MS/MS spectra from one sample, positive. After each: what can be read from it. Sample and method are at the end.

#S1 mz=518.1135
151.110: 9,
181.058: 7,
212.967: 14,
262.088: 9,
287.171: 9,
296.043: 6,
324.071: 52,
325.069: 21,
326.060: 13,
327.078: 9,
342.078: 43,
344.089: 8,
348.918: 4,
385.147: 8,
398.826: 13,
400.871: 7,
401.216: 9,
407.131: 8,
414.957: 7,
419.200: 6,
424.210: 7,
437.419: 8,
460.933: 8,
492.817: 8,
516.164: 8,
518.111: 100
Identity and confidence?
Best ion formula, uncertain: C24H22ClFN3O7+. Retention 2.8 min.
Structure candidates for C24H21ClFN3O7 [M+H]+, most likely first: 1-hydroxymidazolam beta-glucuronide, O=C(O)C1OC(OCc2ncc3n2-c2ccc(Cl)cc2C(c2ccccc2F)=NC3)C(O)C(O)C1O 0.39 | 4-hydroxymidazolam beta-glucuronide, Cc1ncc2n1-c1ccc(Cl)cc1C(c1ccccc1F)=NC2OC1OC(C(=O)O)C(O)C(O)C1O 0.08 | O=C(O)C1OC(OCc2cnc3n2-c2ccc(Cl)cc2C(c2ccccc2F)=NC3)C(O)C(O)C1O 0.03 | not listed 0.50
Assigned peaks: 385.147 = C22H22FO5+ loss of C2ClN3O2 | 518.111 = precursor

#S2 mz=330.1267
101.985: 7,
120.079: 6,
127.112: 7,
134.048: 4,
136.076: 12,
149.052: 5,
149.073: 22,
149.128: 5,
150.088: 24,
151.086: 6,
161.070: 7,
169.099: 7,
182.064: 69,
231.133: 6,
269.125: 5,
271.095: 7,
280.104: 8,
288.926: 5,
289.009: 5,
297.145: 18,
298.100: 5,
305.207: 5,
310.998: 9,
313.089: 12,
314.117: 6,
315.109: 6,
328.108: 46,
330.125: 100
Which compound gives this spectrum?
[M+H]+ of C17H19N3O2S, probably Ufiprazole, COc1ccc2nc(SCc3ncc(C)c(OC)c3C)[nH]c2c1. Class: Benzimidazoles. Retention 2.9 min.
Structure candidates for C17H19N3O2S [M+H]+, most likely first: Ufiprazole, COc1ccc2nc(SCc3ncc(C)c(OC)c3C)[nH]c2c1 0.80 | COc1ccc2[nH]c(SCc3ncc(C)c(OC)c3C)cc2n1 0.04 | COc1ccc2nc(C(S)c3ncc(C)c(OC)c3C)[nH]c2c1 0.03 | not listed 0.13
Assigned peaks: 120.079 = C8H10N+ | 127.112 = C8H15O+ | 136.076 = C8H10NO+ from *c1ncc(C)c(OC)c1C | 149.073 = C5H13N2OS+ loss of C12H7NO | 151.086 = C8H11N2O+ loss of C9H9NOS | 161.070 = C9H9N2O+ loss of C8H11NOS | 169.099 = C13H13+ loss of C4H7N3O2S | 182.064 = C9H12NOS+ from *SCc1ncc(C)c(OC)c1C | 269.125 = C16H17N2O2+ loss of CH3NS | 280.104 = C16H14N3O2+ loss of CH6S | 298.100 = C16H16N3OS+ loss of CH4O | 330.125 = precursor

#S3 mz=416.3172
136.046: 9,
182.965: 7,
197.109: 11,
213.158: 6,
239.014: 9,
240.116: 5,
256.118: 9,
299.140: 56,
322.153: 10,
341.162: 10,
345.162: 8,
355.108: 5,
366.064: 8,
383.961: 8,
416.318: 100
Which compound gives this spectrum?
Best ion formula, uncertain: C26H42NO3+. A better scan would help confirm this. Retention 3.0 min.

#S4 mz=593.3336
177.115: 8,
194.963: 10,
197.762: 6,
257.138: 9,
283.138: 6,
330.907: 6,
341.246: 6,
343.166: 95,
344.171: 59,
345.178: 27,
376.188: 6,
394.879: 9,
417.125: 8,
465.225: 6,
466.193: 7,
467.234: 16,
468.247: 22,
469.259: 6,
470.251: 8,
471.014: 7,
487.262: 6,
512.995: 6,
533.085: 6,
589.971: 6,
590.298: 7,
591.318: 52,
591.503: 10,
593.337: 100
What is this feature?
Best ion formula, uncertain: C33H45N4O6+. Class: Tetrapyrroles and derivatives. Retention 3.0 min.
Structure candidates for C33H44N4O6 [M+H]+, most likely first: Urobilinogen, CCC1=C(C)C(Cc2[nH]c(Cc3[nH]c(CC4NC(=O)C(C)=C4CC)c(C)c3CCC(=O)O)c(CCC(=O)O)c2C)NC1=O 0.46 | not listed 0.54
Assigned peaks: 283.138 = C12H19N4O4+ | 465.225 = C28H33O6+ loss of C5H12N4 | 466.193 = C25H28N3O6+ loss of C8H17N | 467.234 = C30H31N2O3+ loss of C3H14N2O3 | 468.247 = C26H34N3O5+ loss of C7H11NO | 469.259 = C28H37O6+ loss of C5H8N4 | 470.251 = C27H36NO6+ loss of C6H9N3 | 487.262 = C30H35N2O4+ loss of C3H10N2O2 | 593.337 = precursor

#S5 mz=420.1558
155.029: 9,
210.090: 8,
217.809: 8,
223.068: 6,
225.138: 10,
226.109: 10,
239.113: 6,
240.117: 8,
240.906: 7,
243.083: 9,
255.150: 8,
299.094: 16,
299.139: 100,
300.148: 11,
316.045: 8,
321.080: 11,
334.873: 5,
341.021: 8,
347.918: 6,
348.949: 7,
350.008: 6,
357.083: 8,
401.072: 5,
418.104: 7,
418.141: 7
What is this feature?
Best ion formula, uncertain: C20H26N3O5S+. A better scan would help confirm this. Retention 3.1 min.
Assigned peaks: 225.138 = C15H17N2+ loss of C5H9NO5S | 226.109 = C8H20NO4S+ loss of C12H6N2O | 243.083 = C15H15OS+ loss of C5H11N3O4 | 299.094 = C14H19O5S+ loss of C6H7N3 | 321.080 = C16H17O5S+ loss of C4H9N3

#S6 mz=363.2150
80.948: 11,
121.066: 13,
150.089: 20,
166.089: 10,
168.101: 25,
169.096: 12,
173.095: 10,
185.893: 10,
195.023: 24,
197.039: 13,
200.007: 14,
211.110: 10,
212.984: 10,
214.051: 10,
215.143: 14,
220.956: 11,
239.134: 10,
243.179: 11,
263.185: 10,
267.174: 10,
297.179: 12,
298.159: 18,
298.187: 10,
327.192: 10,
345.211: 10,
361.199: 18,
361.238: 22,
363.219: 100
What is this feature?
Composition C21H31O5+; not identified further. A better scan would help confirm this. Retention 3.1 min.

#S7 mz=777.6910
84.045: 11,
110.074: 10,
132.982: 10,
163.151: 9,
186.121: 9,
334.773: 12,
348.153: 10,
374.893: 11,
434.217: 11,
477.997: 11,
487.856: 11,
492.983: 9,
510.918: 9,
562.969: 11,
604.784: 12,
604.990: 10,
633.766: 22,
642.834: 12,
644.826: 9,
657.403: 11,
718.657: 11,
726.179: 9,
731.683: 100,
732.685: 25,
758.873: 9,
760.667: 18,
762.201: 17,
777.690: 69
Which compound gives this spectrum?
Best ion formula, uncertain: C47H94NaO6+. A better scan would help confirm this. Much of the strong signal is not assigned to this ion. Retention 3.4 min.

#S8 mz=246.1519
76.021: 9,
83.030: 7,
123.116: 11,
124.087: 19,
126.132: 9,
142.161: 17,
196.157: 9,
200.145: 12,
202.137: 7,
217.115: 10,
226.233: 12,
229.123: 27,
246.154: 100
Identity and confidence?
[M+H]+ of C12H23NO2S; best candidate, uncertain: 2-octyl-1,3-thiazolidine-4-carboxylic acid, CCCCCCCCC1NC(C(=O)O)CS1. Class: Carboxylic acids and derivatives. A better scan would help confirm this. Retention 3.4 min.
Structure candidates for C12H23NO2S [M+H]+, most likely first: 2-octyl-1,3-thiazolidine-4-carboxylic acid, CCCCCCCCC1NC(C(=O)O)CS1 0.61 | 2-heptyl-2-methyl-1,3-thiazolidine-4-carboxylic acid, CCCCCCCC1(C)NC(C(=O)O)CS1 0.03 | not listed 0.36
Assigned peaks: 76.021 = C2H6NS+ loss of C10H18O2 | 123.116 = C9H15+ loss of C3H9NO2S | 200.145 = C11H22NS+ loss of CH2O2 | 229.123 = C12H21O2S+ loss of NH3 | 246.154 = precursor

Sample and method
Sample origin: Homo sapiens
Acquired on: maXis
Study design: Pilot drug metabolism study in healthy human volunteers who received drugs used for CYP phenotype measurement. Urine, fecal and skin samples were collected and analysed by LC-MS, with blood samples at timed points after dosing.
Project: DrugMetabolism
